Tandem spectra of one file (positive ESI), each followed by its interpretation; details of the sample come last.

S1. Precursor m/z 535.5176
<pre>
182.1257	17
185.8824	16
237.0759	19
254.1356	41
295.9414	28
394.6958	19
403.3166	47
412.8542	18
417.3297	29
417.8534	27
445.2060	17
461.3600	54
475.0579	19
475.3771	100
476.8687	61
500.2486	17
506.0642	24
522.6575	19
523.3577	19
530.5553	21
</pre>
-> Tentative composition C34H67N2O2+. Another ion of the same compound would help confirm this. It comes off at 21.7 min.

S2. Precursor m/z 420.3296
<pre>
171.1379	56 C10H19O2+
266.2840	100 C18H36N+
</pre>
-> Tentative composition C22H46NO6+. It comes off at 21.7 min.

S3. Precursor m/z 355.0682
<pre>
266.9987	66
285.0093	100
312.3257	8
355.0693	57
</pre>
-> Reads as siloxane background ion. It comes off at 21.8 min.

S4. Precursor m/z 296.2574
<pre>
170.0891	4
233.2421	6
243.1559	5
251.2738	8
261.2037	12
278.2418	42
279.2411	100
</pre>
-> The ion is C18H34NO2+. A better scan would help confirm this. Much of the strong signal is not assigned to this ion. It comes off at 22.1 min.

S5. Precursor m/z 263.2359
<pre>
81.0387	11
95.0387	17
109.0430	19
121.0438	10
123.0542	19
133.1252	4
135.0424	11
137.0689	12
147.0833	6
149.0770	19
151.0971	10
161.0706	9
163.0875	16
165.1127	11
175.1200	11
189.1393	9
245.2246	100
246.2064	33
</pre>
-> Tentative composition C18H31O+. A better scan would help confirm this. Much of the strong signal is not assigned to this ion. It comes off at 22.2 min.

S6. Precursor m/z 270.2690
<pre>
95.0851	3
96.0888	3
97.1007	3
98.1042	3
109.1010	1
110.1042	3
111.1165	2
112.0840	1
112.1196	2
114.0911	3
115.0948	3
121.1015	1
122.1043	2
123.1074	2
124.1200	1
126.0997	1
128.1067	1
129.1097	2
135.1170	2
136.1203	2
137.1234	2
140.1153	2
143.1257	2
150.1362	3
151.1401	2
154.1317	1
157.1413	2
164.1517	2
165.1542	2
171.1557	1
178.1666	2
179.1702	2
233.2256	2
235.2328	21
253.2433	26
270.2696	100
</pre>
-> Mass differences fit NH3 to 253.2433, H2O + NH3 to 235.2328. No formula scored well. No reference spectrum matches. It comes off at 22.2 min.

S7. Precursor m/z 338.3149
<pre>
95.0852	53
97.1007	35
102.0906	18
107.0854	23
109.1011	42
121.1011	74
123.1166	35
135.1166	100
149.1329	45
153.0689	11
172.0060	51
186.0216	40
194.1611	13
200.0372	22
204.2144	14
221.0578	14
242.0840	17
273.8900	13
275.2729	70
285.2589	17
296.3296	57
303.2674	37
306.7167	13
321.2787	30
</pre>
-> Low-mass fragments fit 135.1166 C10H15+, 123.1166 C9H15+, 121.1011 C9H13+, 109.1011 C8H13+, 107.0854 C8H11+, 97.1007 C7H13+, 95.0852 C7H11+. Candidate ion formulas, none certain: C20H40N3O+ (67% of fragment height). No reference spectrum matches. It comes off at 22.2 min.

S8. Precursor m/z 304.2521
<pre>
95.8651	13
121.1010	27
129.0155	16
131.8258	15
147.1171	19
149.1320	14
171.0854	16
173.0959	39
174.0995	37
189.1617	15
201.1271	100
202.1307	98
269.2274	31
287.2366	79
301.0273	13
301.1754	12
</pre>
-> No formula scored well. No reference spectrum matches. It comes off at 22.3 min.

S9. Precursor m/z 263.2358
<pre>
93.0696	1 C7H9+
95.0852	11 C7H11+
97.1009	1 C7H13+
99.0801	1 C6H11O+
105.0696	1 C8H9+
107.0853	2 C8H11+
109.1010	12 C8H13+
111.0802	1 C7H11O+
113.0960	1 C7H13O+
119.0854	1 C9H11+
121.1011	3 C9H13+
123.1167	8 C9H15+
127.1115	1 C8H15O+
133.1011	3 C10H13+
135.1167	3 C10H15+
137.1324	4 C10H17+
147.1167	3 C11H15+
149.1324	4 C11H17+
151.1481	3 C11H19+
161.1324	3 C12H17+
163.1480	3 C12H19+
165.1636	3 C12H21+ (C6H10O lost)
175.1481	3 C13H19+ (C5H12O lost)
177.1638	1 C13H21+ (C5H10O lost)
179.1793	1 C13H23+ (C5H8O lost)
181.1588	1 C12H21O+ (C6H10 lost)
189.1637	2 C14H21+ (C4H10O lost)
203.1792	1 C15H23+ (C3H8O lost)
207.1744	1 C14H23O+ (C4H8 lost)
245.2261	19 C18H29+ (H2O lost)
263.2365	100 precursor
</pre>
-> Likely the lipid FA 18:2 (C18H32O2, [M+H-H2O]+). It comes off at 22.3 min.

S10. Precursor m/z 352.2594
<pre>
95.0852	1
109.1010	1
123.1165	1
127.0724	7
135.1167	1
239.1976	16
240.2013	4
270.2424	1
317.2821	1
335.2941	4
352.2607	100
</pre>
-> Tentative composition C22H35NNaO+. Another ion of the same compound would help confirm this. It comes off at 22.3 min.

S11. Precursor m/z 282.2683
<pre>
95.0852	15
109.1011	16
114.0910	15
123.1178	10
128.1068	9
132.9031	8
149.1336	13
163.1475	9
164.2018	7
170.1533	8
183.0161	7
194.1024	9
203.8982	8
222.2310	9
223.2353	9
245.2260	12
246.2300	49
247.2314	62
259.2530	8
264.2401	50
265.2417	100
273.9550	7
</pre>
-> Tentative composition C18H34NO+. The selected precursor is its M+2 isotope peak. It comes off at 22.5 min.

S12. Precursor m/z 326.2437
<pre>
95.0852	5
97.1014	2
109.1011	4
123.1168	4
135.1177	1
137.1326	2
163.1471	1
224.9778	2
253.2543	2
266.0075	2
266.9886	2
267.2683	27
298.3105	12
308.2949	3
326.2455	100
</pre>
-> Tentative composition C20H33NNaO+. Another ion of the same compound would help confirm this. It comes off at 22.5 min.

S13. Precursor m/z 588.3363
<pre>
152.0066	11 C3H3N3NaO3+
219.1743	8 C15H23O+
241.1561	3 C15H22NaO+
370.1734	26 C18H25N3NaO4+
588.3401	100 precursor
</pre>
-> Likely CC(C)(C)c1cc(Cn2c(=O)[nH]c(=O)n(Cc3cc(C(C)(C)C)c(O)c(C(C)(C)C)c3)c2=O)cc(C(C)(C)C)c1O (C33H47N3O5, [M+Na]+). Class: Benzene and substituted derivatives. It comes off at 22.6 min.
Possible structures for C33H47N3O5 [M+Na]+ (probability): CC(C)(C)c1cc(Cn2c(=O)[nH]c(=O)n(Cc3cc(C(C)(C)C)c(O)c(C(C)(C)C)c3)c2=O)cc(C(C)(C)C)c1O, p=0.75 | none of these, p=0.25

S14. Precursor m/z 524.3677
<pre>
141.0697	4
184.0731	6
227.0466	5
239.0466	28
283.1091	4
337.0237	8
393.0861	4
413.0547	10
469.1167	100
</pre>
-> The ion is C26H55NO7P+. Much of the strong signal is not assigned to this ion. It comes off at 23.4 min.

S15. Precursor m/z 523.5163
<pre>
113.0333	5
127.8311	4
161.9022	5
181.8721	5
184.0727	9
233.2258	9 C17H29+
243.1026	10
247.7819	5
251.2369	12 C17H31O+
256.2632	100 C16H34NO+
268.2621	42 C17H34NO+
375.9739	5
414.2879	4
463.2254	11
470.5520	5
508.2229	6
</pre>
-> Tentatively N-[(hexadecanoylamino)methyl]hexadecanamide, CCCCCCCCCCCCCCCC(=O)NCNC(=O)CCCCCCCCCCCCCCC or a related isomer (C33H66N2O2, [M+H]+). A better scan would help confirm this. It comes off at 23.5 min.
Possible structures for C33H66N2O2 [M+H]+ (probability): N-[(hexadecanoylamino)methyl]hexadecanamide, CCCCCCCCCCCCCCCC(=O)NCNC(=O)CCCCCCCCCCCCCCC, p=0.52 | none of these, p=0.48

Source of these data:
Source: Homo sapiens
Mass spectrometer: LTQ Orbitrap Velos
Study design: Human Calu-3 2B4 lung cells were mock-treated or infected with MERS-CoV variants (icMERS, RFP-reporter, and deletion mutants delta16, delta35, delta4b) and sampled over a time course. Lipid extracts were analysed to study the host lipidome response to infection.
Material: Calu-3 2B4 cells
Method: lipidomics, positive mode
Treatment: MERS-CoV delta35 mutant infection
Time: 7 hours
Project: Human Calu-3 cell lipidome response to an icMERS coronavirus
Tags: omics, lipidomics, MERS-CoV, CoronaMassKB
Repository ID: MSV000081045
